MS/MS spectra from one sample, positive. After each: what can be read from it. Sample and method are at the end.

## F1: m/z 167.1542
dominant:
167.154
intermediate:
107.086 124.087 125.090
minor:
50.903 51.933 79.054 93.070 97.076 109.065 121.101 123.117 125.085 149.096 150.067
Best ion formula, uncertain: C10H19N2+. The call may need more than this one scan. Retention time: 986 s.

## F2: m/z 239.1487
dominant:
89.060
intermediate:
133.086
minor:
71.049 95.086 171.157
[M+H]+ of C10H22O6; best candidate, uncertain: pentaethylene glycol, OCCOCCOCCOCCOCCO. Retention time: 987 s.
Peak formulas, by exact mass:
- 133.086 = C6H13O3+
- 89.060 = C4H9O2+
Ranked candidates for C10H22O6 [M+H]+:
- pentaethylene glycol, OCCOCCOCCOCCOCCO (0.60)
- not listed (0.40)

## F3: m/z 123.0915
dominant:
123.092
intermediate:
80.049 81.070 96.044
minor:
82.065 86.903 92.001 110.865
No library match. No formula scored well. Low-mass fragments fit 82.065 C5H8N+, 81.070 C6H9+, 80.049 C5H6N+. Retention time: 988 s.

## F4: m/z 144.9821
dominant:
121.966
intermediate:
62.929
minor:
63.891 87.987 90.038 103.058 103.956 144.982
Reads as inorganic or metal-containing ion. Retention time: 987 s.

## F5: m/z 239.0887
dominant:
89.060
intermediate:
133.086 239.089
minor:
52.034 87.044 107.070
[M+Na]+ of C10H16O5; best candidate, uncertain: Lactone G (AA-DEG), O=C1CCCCC(=O)OCCOCCO1. This ion alone may not settle the call. Retention time: 988 s.
Peak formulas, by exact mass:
- 239.089 = C10H16NaO5+ precursor
- 133.086 = C6H13O3+
- 89.060 = C4H9O2+

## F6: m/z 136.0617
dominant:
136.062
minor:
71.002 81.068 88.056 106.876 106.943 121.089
Best ion formula, uncertain: C5H6N5+. Retention time: 988 s.

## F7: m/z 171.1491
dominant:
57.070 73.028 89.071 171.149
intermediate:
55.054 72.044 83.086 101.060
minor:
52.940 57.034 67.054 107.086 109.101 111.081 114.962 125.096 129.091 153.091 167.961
C9H19N2O+; most likely C9H18N2O as [M+H]+. No structure assigned. Retention time: 987 s.
Peak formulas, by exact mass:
- 171.149 = C9H19N2O+ precursor
- 125.096 = C8H13O+ (CH6N2 lost)
- 111.081 = C7H11O+ (C2H8N2 lost)
- 109.101 = C8H13+ (CH6N2O lost)
- 107.086 = C8H11+ (CH8N2O lost)
- 89.071 = C3H9N2O+ (C6H10 lost)
- 83.086 = C6H11+ (C3H8N2O lost)
- 72.044 = C3H6NO+ (C6H13N lost)
- 67.054 = C5H7+
- 57.070 = C4H9+
- 57.034 = C3H5O+
- 55.054 = C4H7+
Ranked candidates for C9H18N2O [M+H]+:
- 3-Cyclohexyl-1,1-dimethylurea, CN(C)C(=O)NC1CCCCC1 (0.27)
- N,N,4,4,6-pentamethyl-5,6-dihydro-1,3-oxazin-2-amine, CC1CC(C)(C)N=C(N(C)C)O1 (0.05)
- not listed (0.68)

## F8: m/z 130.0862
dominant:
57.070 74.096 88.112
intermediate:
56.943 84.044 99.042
C6H12NO2+; most likely C6H11NO2 as [M+H]+. No structure assigned. Retention time: 986 s.
Peak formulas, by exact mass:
- 84.044 = C4H6NO+ (C2H6O lost)
- 74.096 = C4H12N+ (C2O2 lost)
- 57.070 = C4H9+ (C2H3NO2 lost)

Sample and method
Organism: Komagataella phaffii
Acquired on: Q Exactive HF
This injection: method: HILIC BEH Amide, positive mode, Q Exactive HF, ddMS2
Dataset: Komagataella phaffii metabolites BEH Amide 10mM HCOONH4 17min
